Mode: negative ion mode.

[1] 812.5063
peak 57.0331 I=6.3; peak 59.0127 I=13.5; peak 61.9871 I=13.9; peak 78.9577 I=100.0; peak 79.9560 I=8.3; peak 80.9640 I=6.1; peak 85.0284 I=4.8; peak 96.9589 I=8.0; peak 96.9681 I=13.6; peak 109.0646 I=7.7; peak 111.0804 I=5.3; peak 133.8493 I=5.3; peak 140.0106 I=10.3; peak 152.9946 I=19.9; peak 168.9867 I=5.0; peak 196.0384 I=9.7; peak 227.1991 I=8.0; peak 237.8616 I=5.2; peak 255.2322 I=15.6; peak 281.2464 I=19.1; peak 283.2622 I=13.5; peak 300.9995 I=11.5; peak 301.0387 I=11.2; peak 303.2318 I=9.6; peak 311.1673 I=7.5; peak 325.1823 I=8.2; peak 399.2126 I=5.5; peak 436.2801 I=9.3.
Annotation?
Best ion formula, uncertain: C43H75NO11P-. (p = 0.63).
Annotated peaks: 59.0127: C2H3O2-; 78.9577: O3P-; 85.0284: C4H5O2-; 96.9681: H2O4P-; 109.0646: C7H9O-; 111.0804: C7H11O-; 140.0106: C2H7NO4P-; 227.1991: C14H27O2-; 255.2322: C16H31O2-; 281.2464: C18H33O2-; 283.2622: C18H35O2-; 303.2318: C20H31O2-; 399.2126: C17H36O8P-; 436.2801: C21H43NO6P-

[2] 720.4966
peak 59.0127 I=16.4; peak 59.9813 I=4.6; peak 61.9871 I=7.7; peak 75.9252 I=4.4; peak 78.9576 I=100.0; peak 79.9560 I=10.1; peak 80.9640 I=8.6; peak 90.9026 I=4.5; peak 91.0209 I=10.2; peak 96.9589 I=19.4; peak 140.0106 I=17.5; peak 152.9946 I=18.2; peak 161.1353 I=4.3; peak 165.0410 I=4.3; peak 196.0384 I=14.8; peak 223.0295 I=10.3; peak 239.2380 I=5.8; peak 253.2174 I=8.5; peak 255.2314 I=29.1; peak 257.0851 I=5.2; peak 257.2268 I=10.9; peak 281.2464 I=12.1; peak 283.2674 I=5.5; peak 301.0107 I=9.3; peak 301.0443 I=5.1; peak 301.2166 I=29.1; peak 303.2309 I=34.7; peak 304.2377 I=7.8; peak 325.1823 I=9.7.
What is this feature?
Likely the lipid PE O-36:6 (C41H72NO7P, [M-H]-). (p = 0.79).
Annotated peaks: 59.0127: C2H3O2-; 78.9576: O3P-; 140.0106: C2H7NO4P-; 255.2314: C16H31O2-; 257.2268: C19H29-; 281.2464: C18H33O2-; 303.2309: C20H31O2-

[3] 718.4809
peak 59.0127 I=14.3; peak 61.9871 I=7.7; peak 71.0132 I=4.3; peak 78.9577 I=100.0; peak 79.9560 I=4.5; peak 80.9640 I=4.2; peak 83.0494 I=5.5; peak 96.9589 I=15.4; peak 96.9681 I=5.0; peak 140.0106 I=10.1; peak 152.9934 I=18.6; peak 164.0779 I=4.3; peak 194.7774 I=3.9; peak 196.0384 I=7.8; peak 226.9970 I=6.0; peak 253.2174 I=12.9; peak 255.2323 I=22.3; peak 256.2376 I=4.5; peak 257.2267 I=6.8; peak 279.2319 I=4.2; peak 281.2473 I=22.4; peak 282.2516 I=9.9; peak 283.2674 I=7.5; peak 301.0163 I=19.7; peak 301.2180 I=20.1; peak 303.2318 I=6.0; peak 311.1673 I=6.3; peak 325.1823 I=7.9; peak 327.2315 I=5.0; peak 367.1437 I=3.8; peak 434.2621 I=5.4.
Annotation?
A weak lead: PE 36:5, C41H72NO8P, [M-H-H2O]-. Another ion of the same compound would help confirm this. (p = 0.52).
Annotated peaks: 59.0127: C2H3O2-; 71.0132: C3H3O2-; 78.9577: O3P-; 83.0494: C5H7O-; 96.9681: H2O4P-; 140.0106: C2H7NO4P-; 255.2323: C16H31O2-; 257.2267: C19H29-; 279.2319: C18H31O2-; 281.2473: C18H33O2-; 303.2318: C20H31O2-; 327.2315: C22H31O2-

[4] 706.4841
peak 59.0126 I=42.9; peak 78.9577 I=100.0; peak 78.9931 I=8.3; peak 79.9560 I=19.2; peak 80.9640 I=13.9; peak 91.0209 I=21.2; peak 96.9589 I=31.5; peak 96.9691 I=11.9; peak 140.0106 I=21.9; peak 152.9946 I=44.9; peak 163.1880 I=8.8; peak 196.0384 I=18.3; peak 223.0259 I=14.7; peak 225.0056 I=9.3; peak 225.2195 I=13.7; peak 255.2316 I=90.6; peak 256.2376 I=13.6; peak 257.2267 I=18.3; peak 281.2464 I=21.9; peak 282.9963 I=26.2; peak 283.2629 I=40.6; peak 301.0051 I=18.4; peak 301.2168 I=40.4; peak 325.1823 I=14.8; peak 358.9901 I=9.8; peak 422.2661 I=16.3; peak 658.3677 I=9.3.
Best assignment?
Best ion formula, uncertain: C40H69NO7P-. Likely class: Glycerophospholipids. (p = 0.55).
Annotated peaks: 59.0126: C2H3O2-; 78.9577: O3P-; 96.9691: H2O4P-; 140.0106: C2H7NO4P-; 255.2316: C16H31O2-; 257.2267: C19H29-; 281.2464: C18H33O2-; 283.2629: C18H35O2-; 325.1823: C24H23N-•; 422.2661: C20H41NO6P-

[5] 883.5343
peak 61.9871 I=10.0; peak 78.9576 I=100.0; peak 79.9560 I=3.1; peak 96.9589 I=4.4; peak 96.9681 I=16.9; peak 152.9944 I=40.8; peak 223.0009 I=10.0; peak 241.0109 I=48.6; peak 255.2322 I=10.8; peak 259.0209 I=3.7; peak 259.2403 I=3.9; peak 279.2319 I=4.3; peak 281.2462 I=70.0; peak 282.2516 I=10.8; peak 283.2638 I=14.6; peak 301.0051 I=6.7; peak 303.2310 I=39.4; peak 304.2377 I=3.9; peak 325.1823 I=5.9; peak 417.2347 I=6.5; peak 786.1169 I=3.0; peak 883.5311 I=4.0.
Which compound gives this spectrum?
Likely the lipid PI 36:2 (C45H83O13P, [M+Na-2H]-). Another ion of the same compound would help confirm this. (p = 0.82).
Annotated peaks: 78.9576: O3P-; 96.9681: H2O4P-; 255.2322: C16H31O2-; 279.2319: C18H31O2-; 281.2462: C18H33O2-; 303.2310: C20H31O2-; 417.2347: C19H39NaO6P-; 883.5311: C45H81NaO13P- precursor

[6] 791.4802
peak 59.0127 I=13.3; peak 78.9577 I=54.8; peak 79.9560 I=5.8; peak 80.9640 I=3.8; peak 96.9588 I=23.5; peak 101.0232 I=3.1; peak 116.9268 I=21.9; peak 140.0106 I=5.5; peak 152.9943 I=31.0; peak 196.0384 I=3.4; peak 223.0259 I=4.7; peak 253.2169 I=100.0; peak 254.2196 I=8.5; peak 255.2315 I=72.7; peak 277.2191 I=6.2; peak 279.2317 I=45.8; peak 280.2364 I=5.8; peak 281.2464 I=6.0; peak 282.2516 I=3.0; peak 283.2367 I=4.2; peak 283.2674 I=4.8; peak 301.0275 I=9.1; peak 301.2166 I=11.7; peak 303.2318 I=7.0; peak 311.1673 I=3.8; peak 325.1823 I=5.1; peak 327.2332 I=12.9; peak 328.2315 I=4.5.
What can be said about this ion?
Best ion formula, uncertain: C42H73NaO10P-. Another ion of the same compound would help confirm this. (p = 0.88).
Annotated peaks: 59.0127: C2H3O2-; 78.9577: O3P-; 255.2315: C16H31O2-; 279.2317: C18H31O2-; 281.2464: C18H33O2-; 303.2318: C20H31O2-

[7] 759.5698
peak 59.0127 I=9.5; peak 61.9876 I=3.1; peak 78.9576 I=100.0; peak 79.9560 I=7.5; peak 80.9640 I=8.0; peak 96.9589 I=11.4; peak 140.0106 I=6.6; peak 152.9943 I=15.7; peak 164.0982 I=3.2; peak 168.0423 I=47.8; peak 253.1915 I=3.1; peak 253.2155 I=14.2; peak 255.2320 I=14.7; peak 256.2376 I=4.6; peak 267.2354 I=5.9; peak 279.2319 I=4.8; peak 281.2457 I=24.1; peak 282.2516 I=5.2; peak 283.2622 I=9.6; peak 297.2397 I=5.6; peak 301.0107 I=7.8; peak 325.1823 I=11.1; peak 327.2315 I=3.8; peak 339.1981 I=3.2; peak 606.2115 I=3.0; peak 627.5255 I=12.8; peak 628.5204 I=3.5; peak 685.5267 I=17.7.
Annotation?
Losses from the precursor: C5H8O4 to 627.5255. Formula: undetermined. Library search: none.

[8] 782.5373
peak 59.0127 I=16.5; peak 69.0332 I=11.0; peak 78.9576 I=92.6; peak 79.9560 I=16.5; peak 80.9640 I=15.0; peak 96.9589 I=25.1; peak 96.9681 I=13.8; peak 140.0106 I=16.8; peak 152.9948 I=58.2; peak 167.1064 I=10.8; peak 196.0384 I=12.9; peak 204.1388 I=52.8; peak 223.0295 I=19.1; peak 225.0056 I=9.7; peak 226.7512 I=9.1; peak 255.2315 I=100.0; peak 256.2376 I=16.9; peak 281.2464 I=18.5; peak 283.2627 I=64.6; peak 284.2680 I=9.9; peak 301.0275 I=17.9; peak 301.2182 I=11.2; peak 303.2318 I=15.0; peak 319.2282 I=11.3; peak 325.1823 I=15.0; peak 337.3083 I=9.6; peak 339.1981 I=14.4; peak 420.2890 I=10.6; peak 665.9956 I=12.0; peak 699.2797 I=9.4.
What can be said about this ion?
Best ion formula, uncertain: C43H77NO9P-. A better scan would help confirm this. (p = 0.67).
Annotated peaks: 59.0127: C2H3O2-; 69.0332: C4H5O-; 78.9576: O3P-; 96.9681: H2O4P-; 140.0106: C2H7NO4P-; 167.1064: C10H15O2-; 204.1388: C13H18NO-; 255.2315: C16H31O2-; 281.2464: C18H33O2-; 283.2627: C18H35O2-; 303.2318: C20H31O2-; 319.2282: C23H29N-•; 325.1823: C24H23N-•; 337.3083: C22H41O2-; 339.1981: C25H25N-•; 420.2890: C28H38NO2-

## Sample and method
Species named by the depositors: Rattus norvegicus
Mass spectrometer: Thermo Q Exactive HF-X Orbitrap
Sample metadata: method: negative ion mode, reversed phase HSS T3; chromatography: Reversed phase; ACQUITY UPLC HSS T3 (100 x 2.1mm,1.8um); material: Rat H9C2 cell line
Study: The metabolic effects of succinylation and desuccinylation of HADHB at lysine 292
Repository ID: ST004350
